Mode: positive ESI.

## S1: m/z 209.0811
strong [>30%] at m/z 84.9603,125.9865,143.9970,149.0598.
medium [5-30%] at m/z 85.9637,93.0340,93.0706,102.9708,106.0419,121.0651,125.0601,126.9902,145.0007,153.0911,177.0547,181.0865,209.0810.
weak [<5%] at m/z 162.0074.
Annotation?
Ion formula C11H13O4+; adduct and structure open. Some main peaks are unassigned, so the spectrum may be mixed. Retention time: 12.1 min.

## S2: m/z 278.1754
strong [>30%] at m/z 136.0475,162.0631,187.1118 [C13H15O+ (C3H9NO2 lost)],233.1172 [C14H17O3+ (C2H7N lost)].
medium [5-30%] at m/z 117.0702 [C9H9+],131.0494 [C9H7O+],132.0528,135.0442 [C8H7O2+],161.0597 [C10H9O2+],213.9225,215.1066 [C14H15O2+ (C2H9NO lost)],228.0732,231.9335,236.9388.
weak [<5%] at m/z 155.0858,232.1055,246.0848,260.0996.
Annotation?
Tentative composition C16H24NO3+. Retention time: 12.7 min.

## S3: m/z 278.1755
strong [>30%] at m/z 135.0444 [C8H7O2+],136.0476,162.0631,233.1174 [C14H17O3+ (C2H7N lost)].
medium [5-30%] at m/z 117.0702 [C9H9+],131.0495 [C9H7O+],132.0526,161.0600 [C10H9O2+],187.1120 [C13H15O+ (C3H9NO2 lost)],213.9229,228.0746,231.9336,232.1044,236.9394,246.0840.
weak [<5%] at m/z 155.0854,215.1064 [C14H15O2+ (C2H9NO lost)],260.0989.
Which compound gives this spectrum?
Tentative composition C16H24NO3+. Retention time: 13.6 min.

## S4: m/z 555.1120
strong [>30%] at m/z 555.1118 [C25H24NaO13+ (precursor)].
medium [5-30%] at m/z 229.0319 [C7H10NaO7+],349.0687 [C18H14NaO6+],379.0788 [C19H16NaO7+],469.1115 [C22H22NaO10+ (C3H2O3 lost)],475.0990,493.1100 [C24H22NaO10+ (CH2O3 lost)],511.1204 [C24H24NaO11+ (CO2 lost)].
weak [<5%] at m/z 54.0104,199.0211 [C6H8NaO6+],307.0522,319.0576 [C17H12NaO5+],371.0600 [C13H16NaO11+],391.0809 [C22H15O7+],415.0750,451.1016,487.1039,537.0989.
What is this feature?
[M+Na]+ of C25H24O13; best candidate, uncertain: COc1ccc(-c2cc(=O)c3c(O)c(C4OC(COC(=O)CC(=O)O)C(O)C(O)C4O)c(O)cc3o2)cc1. Retention time: 13.6 min.
Ranked candidates for C25H24O13 [M+Na]+: 0.54 COc1ccc(-c2cc(=O)c3c(O)c(C4OC(COC(=O)CC(=O)O)C(O)C(O)C4O)c(O)cc3o2)cc1; 0.07 COc1cc2oc(-c3ccc(O)cc3)cc(=O)c2c(O)c1C1OC(COC(=O)CC(=O)O)C(O)C(O)C1O; 0.39 something else

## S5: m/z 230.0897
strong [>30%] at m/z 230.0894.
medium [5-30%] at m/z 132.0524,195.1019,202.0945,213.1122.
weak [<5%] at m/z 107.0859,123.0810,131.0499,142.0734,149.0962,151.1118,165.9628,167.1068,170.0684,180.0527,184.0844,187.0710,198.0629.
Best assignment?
Ion formula C14H13O3+; adduct and structure open. The selected precursor is its M+1 isotope peak. Retention time: 14.1 min.

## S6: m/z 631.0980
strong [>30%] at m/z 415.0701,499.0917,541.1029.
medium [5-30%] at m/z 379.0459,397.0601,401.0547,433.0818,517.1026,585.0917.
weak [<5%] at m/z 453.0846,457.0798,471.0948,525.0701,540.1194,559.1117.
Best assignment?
Candidate ion formulas, none certain: C25H27O17S+ (91% of fragment height). Retention time: 14.2 min.

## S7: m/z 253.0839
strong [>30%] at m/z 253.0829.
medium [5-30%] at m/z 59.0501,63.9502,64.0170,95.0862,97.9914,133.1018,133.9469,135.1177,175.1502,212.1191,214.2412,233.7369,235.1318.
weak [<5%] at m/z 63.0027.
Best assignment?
Ion formula C14H14NaO3+; adduct and structure open. Another ion of the same compound would help confirm this. Retention time: 14.3 min.

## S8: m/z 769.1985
strong [>30%] at m/z 177.0547 [C10H9O3+],251.0914 [C13H15O5+],295.0604 [C17H11O5+].
medium [5-30%] at m/z 145.0286 [C9H5O2+],219.0653 [C12H11O4+],271.0604 [C15H11O5+],283.0602 [C16H11O5+],313.0706 [C17H13O6+],337.0714 [C19H13O6+],563.1555 [C30H27O11+],769.1975 [C37H37O18+ (precursor)].
weak [<5%] at m/z 215.0711,261.0768,361.0694,379.0801,499.1418,535.8542,725.2097.
Best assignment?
Tentative composition C37H37O18+. Retention time: 14.7 min.

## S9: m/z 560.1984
strong [>30%] at m/z 85.0290 [C4H5O2+],109.0288 [C6H5O2+],127.0392 [C6H7O3+],145.0496 [C6H9O4+],213.0394 [C9H9O6+],231.0500 [C9H11O7+].
medium [5-30%] at m/z 87.0083 [C3H3O3+],97.0290 [C5H5O2+],99.0445 [C5H7O2+],103.0393 [C4H7O3+],105.0187 [C3H5O4+],159.0291 [C6H7O5+],163.0603 [C6H11O5+],249.0606 [C9H13O8+],253.0708 [C12H13O6+],357.0813 [C15H17O10+],375.0934 [C15H19O11+],393.1047.
Best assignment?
C24H34NO14+; most likely C24H30O14 as [M+NH4]+. No structure assigned. Retention time: 15.0 min.

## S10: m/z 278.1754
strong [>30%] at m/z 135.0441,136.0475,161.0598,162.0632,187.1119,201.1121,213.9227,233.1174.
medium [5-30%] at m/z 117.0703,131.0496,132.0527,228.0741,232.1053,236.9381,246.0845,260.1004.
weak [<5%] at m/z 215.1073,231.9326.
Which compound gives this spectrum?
Tentative composition C16H24NO3+. Retention time: 15.4 min.

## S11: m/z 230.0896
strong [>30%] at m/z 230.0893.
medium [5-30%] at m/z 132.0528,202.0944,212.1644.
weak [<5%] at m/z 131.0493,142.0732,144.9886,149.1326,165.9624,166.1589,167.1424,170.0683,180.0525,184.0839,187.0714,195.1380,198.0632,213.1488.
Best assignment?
Ion formula C14H13O3+; adduct and structure open. The selected precursor is its M+1 isotope peak. Retention time: 15.6 min.

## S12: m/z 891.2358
strong [>30%] at m/z 133.0287 [C8H5O2+],175.0390 [C10H7O3+],177.0549 [C10H9O3+],201.0550 [C12H9O3+],295.0604 [C17H11O5+],313.0707 [C17H13O6+],325.1068 [C19H17O5+],337.0702 [C19H13O6+],843.2141 [C43H39O18+ (CH4O2 lost)].
medium [5-30%] at m/z 137.0597 [C8H9O2+],149.0603 [C9H9O2+],161.0598 [C10H9O2+],165.0549 [C9H9O3+],271.0605 [C15H11O5+],283.0616,293.0796,337.1075 [C20H17O5+],637.1743.
Which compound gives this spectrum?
Tentative composition C44H43O20+. Retention time: 15.8 min.

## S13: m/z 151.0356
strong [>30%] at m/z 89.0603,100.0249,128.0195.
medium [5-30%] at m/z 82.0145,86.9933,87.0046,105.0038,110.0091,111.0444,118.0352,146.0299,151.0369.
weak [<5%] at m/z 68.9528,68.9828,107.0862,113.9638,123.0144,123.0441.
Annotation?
Probably not a sample metabolite as such: magnesium adduct ion, MgC5H7N2O2+. Retention time: 16.1 min.

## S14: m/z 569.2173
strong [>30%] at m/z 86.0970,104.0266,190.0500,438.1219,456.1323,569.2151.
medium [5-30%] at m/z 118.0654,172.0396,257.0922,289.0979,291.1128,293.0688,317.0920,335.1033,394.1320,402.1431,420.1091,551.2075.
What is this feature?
Neutral losses: H2O to 551.2075. By mass alone: 118.0654 C8H8N+. Retention time: 16.9 min.

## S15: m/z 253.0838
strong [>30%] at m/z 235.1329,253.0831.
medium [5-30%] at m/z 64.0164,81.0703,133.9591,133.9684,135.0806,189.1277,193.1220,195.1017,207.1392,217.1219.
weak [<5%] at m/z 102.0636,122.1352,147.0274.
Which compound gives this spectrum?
Ion formula C14H14NaO3+; adduct and structure open. Another ion of the same compound would help confirm this. Retention time: 16.9 min.

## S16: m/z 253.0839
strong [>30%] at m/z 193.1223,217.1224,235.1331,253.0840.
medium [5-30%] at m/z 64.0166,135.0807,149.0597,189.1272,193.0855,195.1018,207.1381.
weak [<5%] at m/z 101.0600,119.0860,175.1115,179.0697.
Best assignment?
Ion formula C14H14NaO3+; adduct and structure open. Another ion of the same compound would help confirm this. Some main peaks are unassigned, so the spectrum may be mixed. Retention time: 17.7 min.

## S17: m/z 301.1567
strong [>30%] at m/z 189.0312 [C7H10O4P+],245.0938 [C11H18O4P+ (C4H8 lost)].
medium [5-30%] at m/z 57.0706 [C4H9+],107.0495 [C7H7O+],163.1115 [C11H15O+].
weak [<5%] at m/z 236.9208,301.1573 [C15H26O4P+ (precursor)].
Identity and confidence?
C15H26O4P+; most likely C15H25O4P as [M+H]+. No structure assigned. Retention time: 18.3 min.
Ranked candidates for C15H25O4P [M+H]+: 0.22 (3,5-ditert-butyl-4-hydroxyphenyl)methylphosphonic acid, CC(C)(C)c1cc(CP(=O)(O)O)cc(C(C)(C)C)c1O; 0.78 something else

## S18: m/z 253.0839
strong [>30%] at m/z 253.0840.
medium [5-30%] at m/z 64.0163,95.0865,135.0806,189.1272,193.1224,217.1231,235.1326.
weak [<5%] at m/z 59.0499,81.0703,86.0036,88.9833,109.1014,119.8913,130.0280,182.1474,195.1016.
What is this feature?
Ion formula C14H14NaO3+; adduct and structure open. Another ion of the same compound would help confirm this. Retention time: 18.4 min.

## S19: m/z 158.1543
strong [>30%] at m/z 158.1541 [C9H20NO+ (precursor)].
medium [5-30%] at m/z 102.0918 [C5H12NO+ (C4H8 lost)],106.9923,125.0028.
weak [<5%] at m/z 57.0707 [C4H9+],78.9977,88.0763 [C4H10NO+ (C5H10 lost)],95.0862 [C7H11+ (C2H9NO lost)],97.0078,112.0762,116.1073.
Annotation?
C9H20NO+; most likely C9H19NO as [M+H]+. No structure assigned. Retention time: 18.7 min.

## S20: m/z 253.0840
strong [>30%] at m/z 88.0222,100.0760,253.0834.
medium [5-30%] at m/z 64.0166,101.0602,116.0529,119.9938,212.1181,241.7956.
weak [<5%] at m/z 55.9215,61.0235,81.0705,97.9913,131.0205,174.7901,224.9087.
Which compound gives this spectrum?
Ion formula C14H14NaO3+; adduct and structure open. Another ion of the same compound would help confirm this. Some main peaks are unassigned, so the spectrum may be mixed. Retention time: 19.2 min.

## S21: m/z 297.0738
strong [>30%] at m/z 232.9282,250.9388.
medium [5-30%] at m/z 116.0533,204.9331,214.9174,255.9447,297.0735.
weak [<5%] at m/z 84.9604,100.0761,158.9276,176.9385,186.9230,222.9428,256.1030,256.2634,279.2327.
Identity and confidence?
Reads as inorganic or metal-containing ion. Retention time: 19.5 min.

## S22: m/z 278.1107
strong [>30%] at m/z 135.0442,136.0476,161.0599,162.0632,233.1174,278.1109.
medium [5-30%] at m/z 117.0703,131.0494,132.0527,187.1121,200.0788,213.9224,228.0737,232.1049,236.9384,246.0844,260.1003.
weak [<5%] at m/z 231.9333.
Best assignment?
Ion formula C15H17O5+; adduct and structure open. The selected precursor is its M+1 isotope peak. Retention time: 19.5 min.

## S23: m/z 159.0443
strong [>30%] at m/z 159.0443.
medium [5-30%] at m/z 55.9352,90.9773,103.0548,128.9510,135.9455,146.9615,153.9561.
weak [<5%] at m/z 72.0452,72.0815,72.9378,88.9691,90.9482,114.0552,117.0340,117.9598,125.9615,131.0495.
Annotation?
Tentative composition C10H7O2+. The call may need more than this one scan. Retention time: 19.5 min.

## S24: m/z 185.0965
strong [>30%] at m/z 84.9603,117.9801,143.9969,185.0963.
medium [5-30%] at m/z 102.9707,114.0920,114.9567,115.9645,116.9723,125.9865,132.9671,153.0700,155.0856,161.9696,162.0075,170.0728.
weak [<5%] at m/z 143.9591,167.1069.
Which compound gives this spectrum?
Ion formula C13H13O+; adduct and structure open. May be an in-source fragment. Some main peaks are unassigned, so the spectrum may be mixed. Retention time: 19.8 min.

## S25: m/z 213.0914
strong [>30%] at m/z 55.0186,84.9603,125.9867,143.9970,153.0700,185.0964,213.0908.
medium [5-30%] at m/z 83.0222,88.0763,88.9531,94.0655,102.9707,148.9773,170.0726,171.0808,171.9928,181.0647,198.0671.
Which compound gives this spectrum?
Ion formula C14H13O2+; adduct and structure open. Retention time: 19.9 min.

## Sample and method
Sample origin: Piper auritum
Acquired on: Q Exactive
Study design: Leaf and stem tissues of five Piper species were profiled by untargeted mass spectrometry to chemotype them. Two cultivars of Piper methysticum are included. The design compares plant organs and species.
Material: leaf
Title: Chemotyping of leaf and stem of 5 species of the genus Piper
